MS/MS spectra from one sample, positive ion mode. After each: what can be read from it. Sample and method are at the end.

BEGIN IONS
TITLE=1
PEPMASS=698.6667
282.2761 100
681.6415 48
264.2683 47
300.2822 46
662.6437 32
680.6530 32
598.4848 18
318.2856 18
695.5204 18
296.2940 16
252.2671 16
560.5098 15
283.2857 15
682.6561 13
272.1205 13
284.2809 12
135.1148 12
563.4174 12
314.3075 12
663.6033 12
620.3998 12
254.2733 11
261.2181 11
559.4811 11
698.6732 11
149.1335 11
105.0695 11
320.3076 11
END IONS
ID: Ion formula C43H88NO5+; adduct and structure open. Retention 10.5 min.

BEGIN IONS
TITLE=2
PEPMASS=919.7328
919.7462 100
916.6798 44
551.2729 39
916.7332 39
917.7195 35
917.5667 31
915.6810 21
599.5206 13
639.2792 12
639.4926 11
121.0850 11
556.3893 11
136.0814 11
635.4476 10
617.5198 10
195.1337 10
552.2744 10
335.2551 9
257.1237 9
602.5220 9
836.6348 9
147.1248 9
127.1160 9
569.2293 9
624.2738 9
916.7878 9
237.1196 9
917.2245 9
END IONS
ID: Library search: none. No formula scored well. Small ions: 147.1248 C5H15N4O+, 121.0850 C5H13O3+. Retention 10.5 min.

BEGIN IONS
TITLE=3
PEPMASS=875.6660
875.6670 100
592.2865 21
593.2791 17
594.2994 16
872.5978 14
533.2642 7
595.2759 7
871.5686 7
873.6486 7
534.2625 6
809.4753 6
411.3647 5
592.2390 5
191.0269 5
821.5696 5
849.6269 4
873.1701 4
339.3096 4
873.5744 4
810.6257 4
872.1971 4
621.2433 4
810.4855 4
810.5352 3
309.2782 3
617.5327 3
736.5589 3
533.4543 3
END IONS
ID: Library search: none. No formula scored well. Retention 10.8 min.

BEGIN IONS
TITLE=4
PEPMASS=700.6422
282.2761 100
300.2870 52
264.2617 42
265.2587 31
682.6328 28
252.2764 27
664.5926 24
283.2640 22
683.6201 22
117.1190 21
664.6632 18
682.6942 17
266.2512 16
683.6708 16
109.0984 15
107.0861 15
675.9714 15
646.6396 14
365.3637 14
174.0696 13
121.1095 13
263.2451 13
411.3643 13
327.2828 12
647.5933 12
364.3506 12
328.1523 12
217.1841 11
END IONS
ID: Ion formula probably C42H86NO6+. Much of the strong signal is not assigned to this ion. Retention 11.6 min.

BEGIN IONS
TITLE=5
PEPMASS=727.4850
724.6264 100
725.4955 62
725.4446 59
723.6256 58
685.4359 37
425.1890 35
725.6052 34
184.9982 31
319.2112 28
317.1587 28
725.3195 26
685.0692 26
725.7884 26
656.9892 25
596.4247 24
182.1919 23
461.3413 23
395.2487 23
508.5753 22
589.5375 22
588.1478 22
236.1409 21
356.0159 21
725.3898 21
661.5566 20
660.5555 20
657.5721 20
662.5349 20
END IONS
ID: Ion formula probably C38H73NaO9P+. This ion alone may not settle the call. Retention 11.7 min.

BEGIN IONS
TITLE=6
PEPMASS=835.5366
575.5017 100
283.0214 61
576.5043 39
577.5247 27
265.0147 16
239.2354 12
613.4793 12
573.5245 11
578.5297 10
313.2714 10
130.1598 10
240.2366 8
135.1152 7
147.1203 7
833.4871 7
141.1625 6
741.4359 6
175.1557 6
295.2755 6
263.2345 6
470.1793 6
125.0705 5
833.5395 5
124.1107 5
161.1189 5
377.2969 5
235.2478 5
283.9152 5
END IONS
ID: Ion C43H80O13P+, likely [M+H]+ of C43H79O13P; structure open. Retention 12.2 min.
Fragment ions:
- m/z 613.4793 C32H70O8P+
- m/z 575.5017 C37H67O4+
- m/z 573.5245 C38H69O3+
- m/z 313.2714 C19H37O3+
- m/z 263.2345 C18H31O+
- m/z 239.2354 C16H31O+
- m/z 141.1625 C10H21+

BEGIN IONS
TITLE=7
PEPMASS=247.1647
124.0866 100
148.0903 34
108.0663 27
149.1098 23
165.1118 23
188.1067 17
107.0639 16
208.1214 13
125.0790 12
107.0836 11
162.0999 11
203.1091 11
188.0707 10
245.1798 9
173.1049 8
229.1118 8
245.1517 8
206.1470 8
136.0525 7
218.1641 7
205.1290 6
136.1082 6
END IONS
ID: Ion formula probably C12H19N6+. A better scan would help confirm this. Much of the strong signal is not assigned to this ion. Retention 12.3 min.

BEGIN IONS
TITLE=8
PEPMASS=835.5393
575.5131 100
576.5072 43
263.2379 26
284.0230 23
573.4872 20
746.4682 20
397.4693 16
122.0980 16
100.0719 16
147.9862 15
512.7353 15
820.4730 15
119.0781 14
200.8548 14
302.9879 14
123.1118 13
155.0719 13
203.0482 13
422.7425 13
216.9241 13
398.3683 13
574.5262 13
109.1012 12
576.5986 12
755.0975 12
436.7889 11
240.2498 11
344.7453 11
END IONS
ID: A weak lead: PI 34:2, C43H79O13P, [M+H]+. A better scan would help confirm this. Retention 12.3 min.
Fragment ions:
- m/z 575.5131 C34H72O4P+
- m/z 573.4872 C37H65O4+
- m/z 302.9879 C10H8O9P+
- m/z 263.2379 C18H31O+
- m/z 109.1012 C8H13+

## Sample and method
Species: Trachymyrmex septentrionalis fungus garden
Mass spectrometer: maXis
Preparation in this study: Fungus gardens extracted with dichloromethane:methanol 2:1; UltiMate 3000 UPLC, Kinetex C18 1.7 um 50x2.1 mm column, maXis Q-TOF, ESI positive.
Extract: dichloromethane-methanol 2:1
Latitude and longitude as deposited: 33.08 N, 81.77 W
Material: fungus garden
Method: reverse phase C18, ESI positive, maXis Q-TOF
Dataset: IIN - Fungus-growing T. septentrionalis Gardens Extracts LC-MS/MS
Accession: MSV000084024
